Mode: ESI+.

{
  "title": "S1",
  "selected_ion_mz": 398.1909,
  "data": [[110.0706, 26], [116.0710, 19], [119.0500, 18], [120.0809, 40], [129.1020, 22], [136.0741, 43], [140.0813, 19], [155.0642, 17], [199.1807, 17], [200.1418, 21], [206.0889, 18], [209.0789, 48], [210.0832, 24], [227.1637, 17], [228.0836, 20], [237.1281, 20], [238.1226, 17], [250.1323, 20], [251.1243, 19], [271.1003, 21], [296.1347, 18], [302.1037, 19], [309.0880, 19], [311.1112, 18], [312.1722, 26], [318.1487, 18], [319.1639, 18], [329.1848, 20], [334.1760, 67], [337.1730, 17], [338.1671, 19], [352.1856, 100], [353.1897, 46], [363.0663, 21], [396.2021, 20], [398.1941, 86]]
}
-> Losses from the precursor: CH2O2 to 352.1856, C2H4O2 to 338.1671, CH2O2 + H2O to 334.1760. Low-mass fragments fit 120.0809 C8H10N+, 116.0710 C5H10NO2+. Commonly read as 120.0809 (phenylalanine immonium), though other structures fit. It comes off at 2.8 min.

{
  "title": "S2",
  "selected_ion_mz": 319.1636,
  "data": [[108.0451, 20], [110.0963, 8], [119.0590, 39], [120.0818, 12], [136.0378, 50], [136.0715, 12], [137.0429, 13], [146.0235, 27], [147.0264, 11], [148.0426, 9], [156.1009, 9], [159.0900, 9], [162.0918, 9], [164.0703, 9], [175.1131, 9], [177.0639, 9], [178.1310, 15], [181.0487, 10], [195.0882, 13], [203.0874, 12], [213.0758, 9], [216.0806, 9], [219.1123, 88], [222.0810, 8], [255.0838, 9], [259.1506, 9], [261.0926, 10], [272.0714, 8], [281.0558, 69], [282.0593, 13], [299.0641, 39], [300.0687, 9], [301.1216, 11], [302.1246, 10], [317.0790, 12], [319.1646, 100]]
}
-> Low-mass fragments fit 120.0818 C8H10N+, 110.0963 C7H12N+, 108.0451 C6H6NO+. It comes off at 2.9 min.

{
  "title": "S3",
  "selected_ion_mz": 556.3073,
  "data": [[120.0821, 21], [129.1044, 21], [141.1005, 23], [155.1161, 12], [159.0735, 13], [160.0746, 13, "C10H10NO+"], [166.0517, 17], [171.1124, 16, "C8H15N2O2+"], [178.0410, 14], [183.1483, 17, "C10H19N2O+"], [185.0998, 18], [185.1273, 12, "C9H17N2O2+"], [188.0715, 17, "C11H10NO2+"], [196.0590, 17, "C9H10NO4+"], [197.1256, 14, "C5H17N4O4+"], [200.1382, 89, "C9H18N3O2+"], [201.1228, 22, "C9H17N2O3+"], [201.1444, 12], [204.0896, 13], [211.1131, 14], [214.1220, 14, "C14H16NO+"], [215.1387, 14, "C10H19N2O3+"], [225.1042, 19], [227.1721, 14], [228.1305, 58, "C5H18N5O5+"], [229.1355, 19], [230.1110, 100], [231.1198, 13, "C7H15N6O3+"], [281.1440, 12, "C9H21N4O6+"], [285.1539, 15], [287.1706, 12, "C12H23N4O4+"], [305.1343, 13], [329.1795, 14], [345.7021, 13], [375.1305, 12], [556.3152, 12]]
}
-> C24H42N7O8+; most likely C24H41N7O8 as [M+H]+. No structure assigned. A better scan would help confirm this. It comes off at 2.8 min.
Chance of each structure for C24H41N7O8 [M+H]+: CCC(C)C(NC(=O)C(N)CC(N)=O)C(=O)NC(C(=O)N1CCCC1C(=O)NC(CC(N)=O)C(=O)O)C(C)C (in silico) (11%) | CC(C)CC(NC(=O)C(N)CC(N)=O)C(=O)NC(C(=O)N1CCCC1C(=O)NC(CC(N)=O)C(=O)O)C(C)C (in silico) (4%) | CC(NC(=O)CN)C(=O)NC(C(=O)NC(C(=O)N1CCCC1C(=O)NC(CC(N)=O)C(=O)O)C(C)C)C(C)C (3%) | none of these (82%)

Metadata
The study covers: Homo sapiens, Rattus norvegicus
Mass spectrometer: maXis
Preparation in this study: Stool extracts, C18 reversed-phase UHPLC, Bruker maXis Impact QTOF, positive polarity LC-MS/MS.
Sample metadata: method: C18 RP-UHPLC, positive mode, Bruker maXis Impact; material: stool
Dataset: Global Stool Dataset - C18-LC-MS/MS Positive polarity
